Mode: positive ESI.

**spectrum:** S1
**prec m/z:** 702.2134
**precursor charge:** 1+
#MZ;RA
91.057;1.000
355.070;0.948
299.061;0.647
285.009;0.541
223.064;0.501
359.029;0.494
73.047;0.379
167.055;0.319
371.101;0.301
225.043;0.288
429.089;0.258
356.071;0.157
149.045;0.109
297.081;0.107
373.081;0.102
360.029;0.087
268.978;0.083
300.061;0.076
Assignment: Reads as siloxane background ion. (p = 0.95). Retention 9.1 min.

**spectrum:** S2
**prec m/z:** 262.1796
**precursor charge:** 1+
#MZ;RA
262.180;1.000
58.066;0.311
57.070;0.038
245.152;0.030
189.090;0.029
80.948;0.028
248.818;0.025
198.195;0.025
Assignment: Likely formula C16H23NO2 ([M+H]+, ion C16H24NO2+). A better scan would help confirm this. (p = 0.73). Retention 9.1 min.

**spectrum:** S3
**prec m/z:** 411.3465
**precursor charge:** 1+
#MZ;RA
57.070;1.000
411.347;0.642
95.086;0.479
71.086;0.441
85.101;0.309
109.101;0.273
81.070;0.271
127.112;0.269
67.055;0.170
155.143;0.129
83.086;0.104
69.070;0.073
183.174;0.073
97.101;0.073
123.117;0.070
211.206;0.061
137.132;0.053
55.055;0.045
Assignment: Ion formula probably C25H47O4+. Retention 9.0 min.

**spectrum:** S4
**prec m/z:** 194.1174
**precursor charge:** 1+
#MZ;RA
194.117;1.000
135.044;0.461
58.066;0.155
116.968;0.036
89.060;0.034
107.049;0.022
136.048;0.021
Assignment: Mass differences fit C3H9N to 135.044. Tentatively (4-carboxyphenyl)methyl-trimethylazanium, C[N+](C)(C)Cc1ccc(C(=O)O)cc1 (C11H16NO2, [M]+). (p = 0.57). Retention 9.2 min.
Candidates for C11H16NO2 [M]+, with the chance of each: (4-carboxyphenyl)methyl-trimethylazanium, C[N+](C)(C)Cc1ccc(C(=O)O)cc1 (0.57); (3-carboxyphenyl)methyl-trimethylazanium, C[N+](C)(C)Cc1cccc(C(=O)O)c1 (0.06); other (0.37)

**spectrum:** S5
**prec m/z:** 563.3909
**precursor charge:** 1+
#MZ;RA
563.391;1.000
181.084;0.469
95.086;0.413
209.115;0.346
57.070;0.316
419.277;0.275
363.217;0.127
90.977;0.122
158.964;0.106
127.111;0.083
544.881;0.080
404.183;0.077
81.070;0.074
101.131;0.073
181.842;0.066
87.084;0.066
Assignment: Ion formula probably C31H56NaO7+. Retention 9.1 min.

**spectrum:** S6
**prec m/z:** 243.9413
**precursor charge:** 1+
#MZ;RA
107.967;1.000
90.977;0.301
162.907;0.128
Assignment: Reads as inorganic or metal-containing ion. (p = 0.80). Retention 9.1 min.

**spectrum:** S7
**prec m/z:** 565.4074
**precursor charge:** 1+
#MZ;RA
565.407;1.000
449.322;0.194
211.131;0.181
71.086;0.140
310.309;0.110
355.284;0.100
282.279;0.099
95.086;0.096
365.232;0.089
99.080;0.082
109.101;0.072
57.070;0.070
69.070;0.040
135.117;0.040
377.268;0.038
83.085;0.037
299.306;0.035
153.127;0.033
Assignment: Ion formula probably C31H58NaO7+. Retention 9.0 min.

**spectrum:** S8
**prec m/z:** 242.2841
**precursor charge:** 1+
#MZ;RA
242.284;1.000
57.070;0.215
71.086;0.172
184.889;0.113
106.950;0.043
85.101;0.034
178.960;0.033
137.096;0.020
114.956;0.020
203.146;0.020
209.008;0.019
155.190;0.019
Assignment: Ion formula C16H36N+; adduct and structure open. A better scan would help confirm this. (p = 0.98). Retention 9.0 min.

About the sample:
Species named by the depositors: Homo sapiens
Mass spectrometer: Q Exactive
Preparation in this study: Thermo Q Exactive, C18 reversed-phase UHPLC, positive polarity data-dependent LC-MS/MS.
Material: baby formula
Product: Abbot Pro Advance
Method: C18 RP-UHPLC, positive mode, Q Exactive
Data set: FOOD Project - Baby Formula
